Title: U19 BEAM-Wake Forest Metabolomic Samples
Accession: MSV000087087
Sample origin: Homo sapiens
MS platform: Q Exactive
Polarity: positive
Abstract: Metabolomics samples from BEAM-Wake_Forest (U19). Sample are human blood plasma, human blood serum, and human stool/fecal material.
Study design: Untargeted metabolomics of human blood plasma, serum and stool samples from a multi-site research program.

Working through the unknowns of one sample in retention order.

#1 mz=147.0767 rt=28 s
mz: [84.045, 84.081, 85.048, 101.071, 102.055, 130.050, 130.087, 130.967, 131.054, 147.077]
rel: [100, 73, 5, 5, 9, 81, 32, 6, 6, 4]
ion: ["C4H6NO+ (CH5NO2 lost)", null, null, "C4H9N2O+ (CH2O2 lost)", "C4H8NO2+ (CH3NO lost)", "C5H8NO3+ (NH3 lost)", null, null, null, "precursor"]
Call: Likely Glutamine, NC(=O)CCC(N)C(=O)O or a close isomer (C5H10N2O3, [M+H]+). Likely class: Carboxylic acids and derivatives. Confidence 0.73.
Structure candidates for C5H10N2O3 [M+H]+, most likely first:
- 45% Glutamine, NC(=O)CCC(N)C(=O)O
- 55% none of these

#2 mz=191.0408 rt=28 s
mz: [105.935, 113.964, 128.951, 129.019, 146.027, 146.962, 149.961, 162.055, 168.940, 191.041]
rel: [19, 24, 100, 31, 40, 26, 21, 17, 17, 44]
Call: Likely inorganic or metal-containing ion. Confidence 0.80.

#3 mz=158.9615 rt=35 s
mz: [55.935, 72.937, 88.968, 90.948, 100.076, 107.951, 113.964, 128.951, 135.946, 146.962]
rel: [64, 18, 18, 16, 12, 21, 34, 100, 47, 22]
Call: Likely inorganic or metal-containing ion. Confidence 0.80.

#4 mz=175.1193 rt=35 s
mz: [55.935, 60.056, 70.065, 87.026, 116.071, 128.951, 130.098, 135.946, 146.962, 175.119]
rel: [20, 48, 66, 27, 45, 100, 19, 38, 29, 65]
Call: The ion is C6H15N4O2+. Some main peaks are unassigned, so the spectrum may be mixed.

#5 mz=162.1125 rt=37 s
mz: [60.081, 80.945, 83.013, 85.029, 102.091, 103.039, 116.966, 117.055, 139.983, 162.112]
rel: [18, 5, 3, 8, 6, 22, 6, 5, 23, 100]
ion: ["C3H10N+", null, "C4H3O2+ (C3H13NO lost)", "C4H5O2+ (C3H11NO lost)", "C5H12NO+ (C2H4O2 lost)", "C4H7O3+ (C3H9N lost)", null, "C5H9O3+ (C2H7N lost)", null, "precursor"]
Call: The ion is C7H16NO3+. Confidence 0.92.

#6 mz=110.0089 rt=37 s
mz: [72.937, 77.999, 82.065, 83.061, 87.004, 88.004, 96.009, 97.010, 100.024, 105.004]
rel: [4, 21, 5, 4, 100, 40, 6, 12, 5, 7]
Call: Likely magnesium adduct ion: MgC3H4NO2+. Confidence 0.94.

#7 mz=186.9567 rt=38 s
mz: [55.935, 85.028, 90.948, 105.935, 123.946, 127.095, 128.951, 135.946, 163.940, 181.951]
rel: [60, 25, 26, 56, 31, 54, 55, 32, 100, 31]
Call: Likely inorganic or metal-containing ion. Confidence 0.80.

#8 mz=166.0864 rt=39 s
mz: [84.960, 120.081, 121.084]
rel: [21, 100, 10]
ion: [null, "C8H10N+ phenylalanine immonium", null]
Call: Likely Phenylalanine, NC(Cc1ccccc1)C(=O)O (C9H11NO2, [M+H]+). Confidence 0.83.
Structure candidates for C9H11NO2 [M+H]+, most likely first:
- 83% Phenylalanine, NC(Cc1ccccc1)C(=O)O
- 17% none of these
